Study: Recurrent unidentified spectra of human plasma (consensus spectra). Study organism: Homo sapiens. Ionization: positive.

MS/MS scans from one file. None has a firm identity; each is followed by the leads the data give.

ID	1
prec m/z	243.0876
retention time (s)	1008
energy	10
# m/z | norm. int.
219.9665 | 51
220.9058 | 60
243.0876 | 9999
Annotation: Composition C12H11N4O2+; not identified further. A better scan would help confirm this.

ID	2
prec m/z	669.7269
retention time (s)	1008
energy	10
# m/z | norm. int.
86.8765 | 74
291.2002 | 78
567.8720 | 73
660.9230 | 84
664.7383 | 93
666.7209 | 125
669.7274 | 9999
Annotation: Likely inorganic or metal-containing ion. Confidence 0.65.

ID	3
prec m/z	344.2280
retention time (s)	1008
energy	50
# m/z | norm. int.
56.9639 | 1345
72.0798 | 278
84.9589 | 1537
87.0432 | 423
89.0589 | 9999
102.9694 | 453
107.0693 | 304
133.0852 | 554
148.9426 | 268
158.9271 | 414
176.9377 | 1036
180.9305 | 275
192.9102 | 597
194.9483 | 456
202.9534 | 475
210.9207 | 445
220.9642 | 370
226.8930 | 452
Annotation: Tentatively heptaethylene glycol, OCCOCCOCCOCCOCCOCCOCCO (C14H30O8, [M+NH4]+). Confidence 0.69.
Peak assignments: 87.0432: C4H7O2+ | 89.0589: C4H9O2+ | 133.0852: C6H13O3+
Possible structures for C14H30O8 [M+NH4]+ (probability): heptaethylene glycol, OCCOCCOCCOCCOCCOCCOCCO 69% | something else 31%

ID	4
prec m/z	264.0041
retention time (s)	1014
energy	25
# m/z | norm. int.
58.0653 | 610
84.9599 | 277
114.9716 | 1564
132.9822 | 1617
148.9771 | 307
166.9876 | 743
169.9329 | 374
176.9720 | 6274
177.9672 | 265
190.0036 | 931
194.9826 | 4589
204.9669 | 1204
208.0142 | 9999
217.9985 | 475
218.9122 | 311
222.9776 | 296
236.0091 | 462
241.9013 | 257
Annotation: Likely inorganic or metal-containing ion. Confidence 0.80.

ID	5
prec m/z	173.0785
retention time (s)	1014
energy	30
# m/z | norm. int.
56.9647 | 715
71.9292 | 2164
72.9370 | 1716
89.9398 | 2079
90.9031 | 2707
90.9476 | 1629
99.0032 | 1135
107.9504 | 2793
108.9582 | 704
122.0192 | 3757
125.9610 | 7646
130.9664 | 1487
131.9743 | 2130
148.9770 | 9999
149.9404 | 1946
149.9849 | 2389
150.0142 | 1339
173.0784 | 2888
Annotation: Tentative composition C6H14NaO4+. This spectrum alone may not be enough to confirm it. Much of the strong signal is not assigned to this ion.

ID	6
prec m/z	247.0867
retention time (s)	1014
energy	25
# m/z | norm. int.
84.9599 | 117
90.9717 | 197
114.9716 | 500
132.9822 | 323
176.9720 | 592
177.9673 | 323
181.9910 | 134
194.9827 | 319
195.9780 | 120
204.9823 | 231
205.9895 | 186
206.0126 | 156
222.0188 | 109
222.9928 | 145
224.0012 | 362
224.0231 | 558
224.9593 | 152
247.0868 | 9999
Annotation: Tentative composition C16H11N2O+. A better scan would help confirm this.

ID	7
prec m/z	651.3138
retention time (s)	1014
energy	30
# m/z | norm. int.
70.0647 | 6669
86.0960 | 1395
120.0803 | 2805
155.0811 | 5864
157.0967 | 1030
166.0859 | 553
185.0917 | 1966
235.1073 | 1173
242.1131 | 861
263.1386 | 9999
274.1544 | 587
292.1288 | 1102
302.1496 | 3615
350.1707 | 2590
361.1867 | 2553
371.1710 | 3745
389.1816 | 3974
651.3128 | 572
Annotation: [M+H]+ of C33H42N6O8; probably O=C(CNC(=O)C1CCCN1)NC(Cc1ccccc1)C(=O)NC(CO)C(=O)N1CCCC1C(=O)NC(Cc1ccccc1)C(=O)O or a near isomer. Confidence 0.72.
Peak assignments: 70.0647: C4H8N+ | 86.0960: C5H12N+ | 120.0803: C8H10N+ | 155.0811: C7H11N2O2+ | 157.0967: C7H13N2O2+ | 166.0859: C9H12NO2+ | 185.0917: C8H13N2O3+ | 235.1073: C12H15N2O3+ | 242.1131: C10H16N3O4+ | 263.1386: C14H19N2O3+ | 274.1544: C15H20N3O2+ | 292.1288: C14H18N3O4+ | 302.1496: C16H20N3O3+ | 350.1707: C17H24N3O5+ | 389.1816: C19H25N4O5+ | 651.3128: C33H43N6O8+ precursor
Possible structures for C33H42N6O8 [M+H]+ (probability): O=C(CNC(=O)C1CCCN1)NC(Cc1ccccc1)C(=O)NC(CO)C(=O)N1CCCC1C(=O)NC(Cc1ccccc1)C(=O)O 72% | something else 28%

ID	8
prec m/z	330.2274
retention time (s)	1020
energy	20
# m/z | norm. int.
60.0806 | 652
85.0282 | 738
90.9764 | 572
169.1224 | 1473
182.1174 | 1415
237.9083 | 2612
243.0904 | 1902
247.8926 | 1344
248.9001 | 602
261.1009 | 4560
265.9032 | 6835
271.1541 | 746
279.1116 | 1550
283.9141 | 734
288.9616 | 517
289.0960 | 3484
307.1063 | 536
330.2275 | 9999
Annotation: Tentative composition C17H32NO5+. Much of the strong signal is not assigned to this ion.

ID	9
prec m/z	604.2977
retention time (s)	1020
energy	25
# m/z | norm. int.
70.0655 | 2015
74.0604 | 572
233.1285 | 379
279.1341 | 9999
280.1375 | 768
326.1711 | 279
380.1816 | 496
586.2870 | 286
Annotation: C29H42N5O9+; most likely C29H41N5O9 as [M+H]+. No structure assigned. Confidence 0.82.
Peak assignments: 70.0655: C4H8N+ | 74.0604: C3H8NO+ | 279.1341: C14H19N2O4+ | 380.1816: C18H26N3O6+

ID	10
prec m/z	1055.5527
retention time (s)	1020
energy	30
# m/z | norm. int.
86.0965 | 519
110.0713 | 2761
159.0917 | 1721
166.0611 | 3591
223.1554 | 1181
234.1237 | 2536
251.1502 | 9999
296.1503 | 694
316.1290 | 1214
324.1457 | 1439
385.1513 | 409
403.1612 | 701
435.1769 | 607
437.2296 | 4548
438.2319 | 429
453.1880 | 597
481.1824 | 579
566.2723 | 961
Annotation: Tentative composition C49H75N12O14+. Confidence 0.80.
Peak assignments: 86.0965: C5H12N+ | 110.0713: C5H8N3+ | 159.0917: C10H11N2+ | 166.0611: C7H8N3O2+ | 223.1554: C11H19N4O+ | 234.1237: C12H16N3O2+ | 251.1502: C12H19N4O2+ | 296.1503: C16H18N5O+ | 316.1290: C16H18N3O4+ | 324.1457: C17H18N5O2+ | 403.1612: C19H23N4O6+ | 437.2296: C23H29N6O3+

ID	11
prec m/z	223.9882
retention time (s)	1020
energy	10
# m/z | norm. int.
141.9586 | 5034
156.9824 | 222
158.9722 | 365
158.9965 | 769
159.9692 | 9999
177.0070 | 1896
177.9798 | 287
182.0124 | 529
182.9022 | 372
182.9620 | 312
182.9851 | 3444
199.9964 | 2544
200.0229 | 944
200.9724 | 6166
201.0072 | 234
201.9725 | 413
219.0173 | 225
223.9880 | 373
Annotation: Likely inorganic or metal-containing ion. Confidence 0.80.

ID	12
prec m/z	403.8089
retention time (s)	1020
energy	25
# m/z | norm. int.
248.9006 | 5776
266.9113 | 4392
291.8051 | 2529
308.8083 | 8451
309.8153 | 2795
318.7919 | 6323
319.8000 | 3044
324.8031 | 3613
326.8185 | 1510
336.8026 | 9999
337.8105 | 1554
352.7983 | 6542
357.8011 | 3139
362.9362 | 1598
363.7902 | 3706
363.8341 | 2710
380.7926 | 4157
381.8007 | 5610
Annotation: Likely inorganic or metal-containing ion. Confidence 0.80.

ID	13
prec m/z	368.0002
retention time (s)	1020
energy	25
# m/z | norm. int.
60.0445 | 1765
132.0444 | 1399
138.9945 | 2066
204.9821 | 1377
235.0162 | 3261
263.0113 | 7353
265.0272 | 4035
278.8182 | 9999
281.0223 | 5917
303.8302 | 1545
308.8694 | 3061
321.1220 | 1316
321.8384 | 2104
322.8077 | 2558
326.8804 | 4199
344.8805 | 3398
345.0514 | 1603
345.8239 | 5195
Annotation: Likely inorganic or metal-containing ion. Confidence 0.65.

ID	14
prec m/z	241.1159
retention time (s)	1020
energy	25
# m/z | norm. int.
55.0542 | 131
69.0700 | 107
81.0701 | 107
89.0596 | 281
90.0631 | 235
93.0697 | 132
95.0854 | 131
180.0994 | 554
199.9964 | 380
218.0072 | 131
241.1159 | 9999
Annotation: Tentative composition C9H18N2NaO4+. Confidence 0.58.
Peak assignments: 55.0542: C4H7+ | 69.0700: C5H9+ | 81.0701: C6H9+ | 89.0596: C4H9O2+ | 93.0697: C7H9+ | 95.0854: C7H11+ | 180.0994: C8H15NNaO2+ (loss of CH3NO2) | 241.1159: C9H18N2NaO4+ precursor
Possible structures for C9H18N2O4 [M+Na]+ (probability): Meprobamate, CCCC(C)(COC(N)=O)COC(N)=O 47% | something else 53%

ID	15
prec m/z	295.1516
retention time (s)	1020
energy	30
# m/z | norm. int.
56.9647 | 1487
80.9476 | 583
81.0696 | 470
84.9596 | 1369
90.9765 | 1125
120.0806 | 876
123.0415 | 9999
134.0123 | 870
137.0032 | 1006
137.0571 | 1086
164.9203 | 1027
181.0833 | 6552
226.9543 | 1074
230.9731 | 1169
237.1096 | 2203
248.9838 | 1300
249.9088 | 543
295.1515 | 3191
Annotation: Tentative composition C14H24NaO5+. Confidence 0.56.
Peak assignments: 81.0696: C6H9+ | 123.0415: C5H8NaO2+ | 137.0571: C6H10NaO2+ | 181.0833: C8H14NaO3+ | 237.1096: C11H18NaO4+ (loss of C3H6O) | 295.1515: C14H24NaO5+ precursor
